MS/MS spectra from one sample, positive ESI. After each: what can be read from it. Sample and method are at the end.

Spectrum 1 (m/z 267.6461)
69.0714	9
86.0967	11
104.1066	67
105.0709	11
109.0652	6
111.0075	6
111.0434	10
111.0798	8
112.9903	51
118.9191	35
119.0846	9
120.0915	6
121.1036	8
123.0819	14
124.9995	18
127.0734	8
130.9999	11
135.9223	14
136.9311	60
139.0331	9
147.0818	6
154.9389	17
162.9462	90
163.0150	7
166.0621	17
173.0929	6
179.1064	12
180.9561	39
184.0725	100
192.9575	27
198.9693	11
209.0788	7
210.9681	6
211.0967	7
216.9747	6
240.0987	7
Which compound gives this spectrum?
No confident match or formula. tR 420 s.

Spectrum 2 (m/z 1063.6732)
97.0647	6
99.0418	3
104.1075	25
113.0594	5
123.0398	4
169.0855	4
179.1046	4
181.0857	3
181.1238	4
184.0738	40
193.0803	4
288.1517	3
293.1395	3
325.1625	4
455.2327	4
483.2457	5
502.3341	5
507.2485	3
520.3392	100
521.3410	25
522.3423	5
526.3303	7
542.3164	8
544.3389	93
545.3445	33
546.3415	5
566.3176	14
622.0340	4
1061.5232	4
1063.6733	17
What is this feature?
Small ions: 104.1075 C5H14NO+, 97.0647 C6H9O+. tR 409 s.

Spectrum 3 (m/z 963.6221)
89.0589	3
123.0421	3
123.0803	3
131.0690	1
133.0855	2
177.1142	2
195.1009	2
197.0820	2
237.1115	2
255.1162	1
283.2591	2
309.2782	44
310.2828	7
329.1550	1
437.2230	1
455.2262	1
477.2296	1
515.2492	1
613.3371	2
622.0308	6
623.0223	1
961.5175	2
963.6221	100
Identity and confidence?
Small ions: 89.0589 C4H9O2+. tR 680 s.

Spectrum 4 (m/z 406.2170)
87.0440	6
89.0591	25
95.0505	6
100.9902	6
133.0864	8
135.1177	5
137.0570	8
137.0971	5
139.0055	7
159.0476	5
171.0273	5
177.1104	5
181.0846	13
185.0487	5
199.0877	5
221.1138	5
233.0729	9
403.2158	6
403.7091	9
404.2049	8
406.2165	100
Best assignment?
Best ion formula, uncertain: C20H33NNaO6+. This ion alone may not settle the call. tR 252 s.

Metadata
Species named by the depositors: Homo sapiens
Acquired on: maXis
Preparation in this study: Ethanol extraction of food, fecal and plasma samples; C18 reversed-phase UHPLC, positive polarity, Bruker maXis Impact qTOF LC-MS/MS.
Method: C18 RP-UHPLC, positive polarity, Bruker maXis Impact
Extract: ethanol
Study: CIAO C18-LC-MS/MS Positive Polarity
